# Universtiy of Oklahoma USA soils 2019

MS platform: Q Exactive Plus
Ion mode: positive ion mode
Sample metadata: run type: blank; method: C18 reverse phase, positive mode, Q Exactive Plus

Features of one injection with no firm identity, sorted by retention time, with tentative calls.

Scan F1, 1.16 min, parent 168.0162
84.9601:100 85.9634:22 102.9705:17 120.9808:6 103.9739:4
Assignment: Reads as inorganic or metal-containing ion.

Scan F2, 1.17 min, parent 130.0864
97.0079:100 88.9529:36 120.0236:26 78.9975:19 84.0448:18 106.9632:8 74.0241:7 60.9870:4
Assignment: Best ion formula, uncertain: C6H12NO2+. Much of the strong signal is not assigned to this ion.

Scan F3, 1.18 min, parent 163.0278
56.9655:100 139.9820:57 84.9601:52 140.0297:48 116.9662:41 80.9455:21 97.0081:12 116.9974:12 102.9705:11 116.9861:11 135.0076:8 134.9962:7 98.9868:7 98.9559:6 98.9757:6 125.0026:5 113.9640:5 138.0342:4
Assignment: Probably not a sample metabolite as such: calcium adduct ion, CaC4H11O4+.

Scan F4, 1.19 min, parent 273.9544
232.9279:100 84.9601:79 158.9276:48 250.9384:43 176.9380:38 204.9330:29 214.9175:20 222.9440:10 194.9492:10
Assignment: Reads as inorganic or metal-containing ion.

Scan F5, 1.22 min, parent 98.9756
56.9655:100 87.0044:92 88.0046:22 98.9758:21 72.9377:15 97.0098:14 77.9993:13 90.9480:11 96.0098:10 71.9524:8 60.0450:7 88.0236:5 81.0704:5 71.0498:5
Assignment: Losses from the precursor: C2H2O to 56.9655.

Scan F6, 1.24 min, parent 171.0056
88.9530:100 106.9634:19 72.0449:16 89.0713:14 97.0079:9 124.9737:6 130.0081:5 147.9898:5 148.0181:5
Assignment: No confident match or formula.

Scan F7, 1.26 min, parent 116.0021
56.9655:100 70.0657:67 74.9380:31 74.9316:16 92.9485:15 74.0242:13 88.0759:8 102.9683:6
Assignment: Unassigned.

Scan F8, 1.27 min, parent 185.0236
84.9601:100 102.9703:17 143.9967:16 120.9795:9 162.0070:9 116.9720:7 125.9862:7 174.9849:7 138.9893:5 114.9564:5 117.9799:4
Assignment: Probably not a sample metabolite as such: calcium adduct ion, CaC5H9N2O3+.

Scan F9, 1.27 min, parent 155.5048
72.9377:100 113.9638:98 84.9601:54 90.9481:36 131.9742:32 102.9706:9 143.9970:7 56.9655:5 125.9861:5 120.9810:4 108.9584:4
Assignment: Reads as inorganic or metal-containing ion.

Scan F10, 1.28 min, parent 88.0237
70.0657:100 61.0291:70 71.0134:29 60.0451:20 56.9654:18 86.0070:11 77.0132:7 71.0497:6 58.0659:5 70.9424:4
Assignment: No confident match or formula.

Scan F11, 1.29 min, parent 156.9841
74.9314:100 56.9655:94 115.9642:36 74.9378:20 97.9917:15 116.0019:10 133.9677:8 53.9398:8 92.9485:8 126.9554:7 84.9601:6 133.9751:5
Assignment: Reads as inorganic or metal-containing ion.

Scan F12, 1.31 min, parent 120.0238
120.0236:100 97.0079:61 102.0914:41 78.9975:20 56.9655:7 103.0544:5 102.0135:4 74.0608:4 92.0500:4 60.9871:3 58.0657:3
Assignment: Unknown.

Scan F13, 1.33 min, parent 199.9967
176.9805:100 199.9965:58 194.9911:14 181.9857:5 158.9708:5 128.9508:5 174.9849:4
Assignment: Reads as inorganic or metal-containing ion.

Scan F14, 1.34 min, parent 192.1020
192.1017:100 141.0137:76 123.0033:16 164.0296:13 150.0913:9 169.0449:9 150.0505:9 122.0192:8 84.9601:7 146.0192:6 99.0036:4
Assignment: Best ion formula, uncertain: C11H14NO2+. This spectrum alone may not be enough to confirm it. Much of the strong signal is not assigned to this ion.

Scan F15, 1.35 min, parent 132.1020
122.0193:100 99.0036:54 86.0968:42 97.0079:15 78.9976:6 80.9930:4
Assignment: Composition C6H14NO2+; not identified further. Much of the strong signal is not assigned to this ion.

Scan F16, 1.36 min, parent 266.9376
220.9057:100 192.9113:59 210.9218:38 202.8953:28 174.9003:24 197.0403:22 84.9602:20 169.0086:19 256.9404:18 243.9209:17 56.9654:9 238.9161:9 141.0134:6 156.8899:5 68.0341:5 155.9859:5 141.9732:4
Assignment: Reads as inorganic or metal-containing ion.
